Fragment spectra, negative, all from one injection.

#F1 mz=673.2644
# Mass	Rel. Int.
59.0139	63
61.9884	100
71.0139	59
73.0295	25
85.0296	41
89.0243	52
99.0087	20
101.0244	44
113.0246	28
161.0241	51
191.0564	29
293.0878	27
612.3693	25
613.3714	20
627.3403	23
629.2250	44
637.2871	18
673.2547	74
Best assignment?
Neutral losses: HCl to 637.2871. Small ions: 113.0246 C5H5O3-, 101.0244 C4H5O3-, 99.0087 C4H3O3-, 89.0243 C3H5O3-, 85.0296 C4H5O2-, 73.0295 C3H5O2-, 71.0139 C3H3O2-, 59.0139 C2H3O2-. Commonly read as 113.0246 (hexuronic acid or hexose fragment), 89.0243 (lactate), though other structures fit. Collision energy 27.5.

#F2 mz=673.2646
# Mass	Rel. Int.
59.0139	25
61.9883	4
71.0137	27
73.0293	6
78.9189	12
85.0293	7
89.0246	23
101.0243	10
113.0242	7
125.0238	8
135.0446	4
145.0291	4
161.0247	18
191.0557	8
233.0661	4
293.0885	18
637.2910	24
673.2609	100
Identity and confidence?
Small ions: 113.0242 C5H5O3-, 101.0243 C4H5O3-, 89.0246 C3H5O3-, 85.0293 C4H5O2-, 73.0293 C3H5O2-, 71.0137 C3H3O2-, 59.0139 C2H3O2-. Commonly read as 113.0242 (hexuronic acid or hexose fragment), 89.0246 (lactate), though other structures fit. Collision energy 27.5.

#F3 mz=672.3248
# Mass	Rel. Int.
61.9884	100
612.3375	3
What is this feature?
Ranked ion formulas (unconfirmed): C32H50NO14- (score 0.49, explains 92%). Collision energy 27.5.

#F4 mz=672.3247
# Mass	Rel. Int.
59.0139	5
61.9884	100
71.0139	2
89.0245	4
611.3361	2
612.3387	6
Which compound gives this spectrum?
Ranked ion formulas (unconfirmed): C32H50NO14- (score 0.47, explains 94%). Collision energy 27.5.

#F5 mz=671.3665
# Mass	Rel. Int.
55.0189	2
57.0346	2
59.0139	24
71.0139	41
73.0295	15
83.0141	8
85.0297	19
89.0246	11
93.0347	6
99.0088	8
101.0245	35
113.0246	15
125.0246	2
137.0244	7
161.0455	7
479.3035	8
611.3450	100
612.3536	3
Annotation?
Best ion formula, uncertain: C34H55O13-. Confidence 0.88. Collision energy 27.5.
Assigned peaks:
  59.0139 C2H3O2-
  71.0139 C3H3O2-
  73.0295 C3H5O2-
  83.0141 C4H3O2-
  85.0297 C4H5O2-
  89.0246 C3H5O3-
  93.0347 C6H5O-
  99.0088 C4H3O3-
  101.0245 C4H5O3-
  113.0246 C5H5O3-
  137.0244 C7H5O3-
  161.0455 C6H9O5-
  611.3450 C32H51O11- loss of C2H4O2

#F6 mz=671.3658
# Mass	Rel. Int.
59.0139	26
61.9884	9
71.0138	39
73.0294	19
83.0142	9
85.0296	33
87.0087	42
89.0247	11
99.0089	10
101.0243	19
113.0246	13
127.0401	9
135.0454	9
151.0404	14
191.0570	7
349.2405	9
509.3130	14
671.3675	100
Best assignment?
Neutral losses: C6H10O5 to 509.3130. Small ions: 127.0401 C6H7O3-, 113.0246 C5H5O3-, 101.0243 C4H5O3-, 99.0089 C4H3O3-, 89.0247 C3H5O3-, 87.0087 C3H3O3-, 85.0296 C4H5O2-, 83.0142 C4H3O2-, 73.0294 C3H5O2-, 71.0138 C3H3O2-, 59.0139 C2H3O2-. Commonly read as 113.0246 (hexuronic acid or hexose fragment), 89.0247 (lactate), though other structures fit. Ranked ion formulas (unconfirmed): C35H51N4O9- (score 0.27, explains 100%). Collision energy 27.5.

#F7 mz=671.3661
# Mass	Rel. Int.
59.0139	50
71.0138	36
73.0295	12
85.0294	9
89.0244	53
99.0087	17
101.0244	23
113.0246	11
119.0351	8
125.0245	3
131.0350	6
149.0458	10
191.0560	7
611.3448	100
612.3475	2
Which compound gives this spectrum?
Best ion formula, uncertain: C34H55O13-. Confidence 0.88. Collision energy 27.5.
Assigned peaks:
  59.0139 C2H3O2-
  71.0138 C3H3O2-
  73.0295 C3H5O2-
  85.0294 C4H5O2-
  89.0244 C3H5O3-
  99.0087 C4H3O3-
  101.0244 C4H5O3-
  113.0246 C5H5O3-
  119.0351 C4H7O4-
  131.0350 C5H7O4-
  149.0458 C5H9O5-
  191.0560 C7H11O6-
  611.3448 C32H51O11- loss of C2H4O2

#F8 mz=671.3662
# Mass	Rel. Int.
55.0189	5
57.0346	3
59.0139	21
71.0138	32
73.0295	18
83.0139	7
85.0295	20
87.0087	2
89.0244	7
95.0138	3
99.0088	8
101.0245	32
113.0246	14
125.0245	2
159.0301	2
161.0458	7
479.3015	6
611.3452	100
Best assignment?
Best ion formula, uncertain: C34H55O13-. Confidence 0.88. Collision energy 27.5.
Assigned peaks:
  55.0189 C3H3O-
  59.0139 C2H3O2-
  71.0138 C3H3O2-
  73.0295 C3H5O2-
  83.0139 C4H3O2-
  85.0295 C4H5O2-
  89.0244 C3H5O3-
  99.0088 C4H3O3-
  101.0245 C4H5O3-
  113.0246 C5H5O3-
  161.0458 C6H9O5-
  479.3015 C27H43O7- loss of C7H12O6
  611.3452 C32H51O11- loss of C2H4O2

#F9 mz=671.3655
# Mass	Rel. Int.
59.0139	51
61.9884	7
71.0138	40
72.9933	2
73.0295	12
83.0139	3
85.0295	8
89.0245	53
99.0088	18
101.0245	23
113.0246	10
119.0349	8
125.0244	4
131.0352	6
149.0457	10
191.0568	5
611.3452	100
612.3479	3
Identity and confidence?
Best ion formula, uncertain: C34H55O13-. Confidence 0.88. Collision energy 27.5.
Assigned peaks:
  59.0139 C2H3O2-
  71.0138 C3H3O2-
  73.0295 C3H5O2-
  85.0295 C4H5O2-
  89.0245 C3H5O3-
  99.0088 C4H3O3-
  101.0245 C4H5O3-
  113.0246 C5H5O3-
  119.0349 C4H7O4-
  131.0352 C5H7O4-
  149.0457 C5H9O5-
  191.0568 C7H11O6-
  611.3452 C32H51O11- loss of C2H4O2

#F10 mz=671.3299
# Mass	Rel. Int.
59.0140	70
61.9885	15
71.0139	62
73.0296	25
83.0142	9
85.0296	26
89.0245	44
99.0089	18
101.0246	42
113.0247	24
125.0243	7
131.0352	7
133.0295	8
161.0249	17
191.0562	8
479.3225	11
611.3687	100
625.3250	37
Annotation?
The ion is C33H51O14-. Confidence 0.94. Collision energy 27.5.
Assigned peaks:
  59.0140 C2H3O2-
  71.0139 C3H3O2-
  73.0296 C3H5O2-
  83.0142 C4H3O2-
  85.0296 C4H5O2-
  89.0245 C3H5O3-
  99.0089 C4H3O3-
  101.0246 C4H5O3-
  113.0247 C5H5O3-
  125.0243 C6H5O3-
  131.0352 C5H7O4-
  133.0295 C8H5O2-
  161.0249 C9H5O3-
  191.0562 C7H11O6-
  625.3250 C32H49O12- loss of CH2O2

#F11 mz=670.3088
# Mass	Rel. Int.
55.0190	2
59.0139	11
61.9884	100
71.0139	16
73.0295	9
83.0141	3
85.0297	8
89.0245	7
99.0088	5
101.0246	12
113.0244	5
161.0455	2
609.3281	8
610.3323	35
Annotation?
Small ions: 113.0244 C5H5O3-, 101.0246 C4H5O3-, 99.0088 C4H3O3-, 89.0245 C3H5O3-, 85.0297 C4H5O2-, 73.0295 C3H5O2-, 71.0139 C3H3O2-, 59.0139 C2H3O2-. Collision energy 27.5.

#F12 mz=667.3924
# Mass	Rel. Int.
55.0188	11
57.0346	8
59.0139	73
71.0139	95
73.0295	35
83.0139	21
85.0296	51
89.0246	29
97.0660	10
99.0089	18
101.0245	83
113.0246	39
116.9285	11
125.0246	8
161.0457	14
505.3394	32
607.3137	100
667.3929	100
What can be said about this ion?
The ion is C32H59O14-. Confidence 0.98. Collision energy 27.5.
Assigned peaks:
  55.0188 C3H3O-
  57.0346 C3H5O-
  59.0139 C2H3O2-
  71.0139 C3H3O2-
  73.0295 C3H5O2-
  83.0139 C4H3O2-
  85.0296 C4H5O2-
  89.0246 C3H5O3-
  97.0660 C6H9O-
  99.0089 C4H3O3-
  101.0245 C4H5O3-
  113.0246 C5H5O3-
  125.0246 C6H5O3-
  161.0457 C6H9O5-
  505.3394 C26H49O9- loss of C6H10O5
  667.3929 C32H59O14- (precursor)

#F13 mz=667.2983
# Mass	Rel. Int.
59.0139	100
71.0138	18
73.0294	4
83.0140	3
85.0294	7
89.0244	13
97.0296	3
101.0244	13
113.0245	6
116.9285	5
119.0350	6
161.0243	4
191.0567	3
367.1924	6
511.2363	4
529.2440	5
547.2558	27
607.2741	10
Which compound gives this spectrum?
Small ions: 119.0350 C4H7O4-, 113.0245 C5H5O3-, 101.0244 C4H5O3-, 89.0244 C3H5O3-, 85.0294 C4H5O2-, 71.0138 C3H3O2-, 59.0139 C2H3O2-. Ranked ion formulas (unconfirmed): C33H47O14- (score 0.38, explains 87%). Collision energy 27.5.

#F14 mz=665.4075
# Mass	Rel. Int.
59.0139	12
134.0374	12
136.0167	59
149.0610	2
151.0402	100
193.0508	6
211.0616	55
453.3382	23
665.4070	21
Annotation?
Small ions: 59.0139 C2H3O2-. Ranked ion formulas (unconfirmed): C40H57O8- (score 0.17, explains 100%). Collision energy 27.5.

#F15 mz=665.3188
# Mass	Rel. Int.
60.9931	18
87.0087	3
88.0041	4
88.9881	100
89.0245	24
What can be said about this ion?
Small ions: 89.0245 C3H5O3-. Commonly read as 89.0245 (lactate), though other structures fit. Ranked ion formulas (unconfirmed): C35H45N4O9- (score 0.22, explains 100%). Collision energy 27.5.

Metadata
Source given for the study: Crataegus pinnatifida
Instrument: Q Exactive
Dataset: Reference metabolome of Crataegus pinnatifida, several tissues, redundant spectra removed
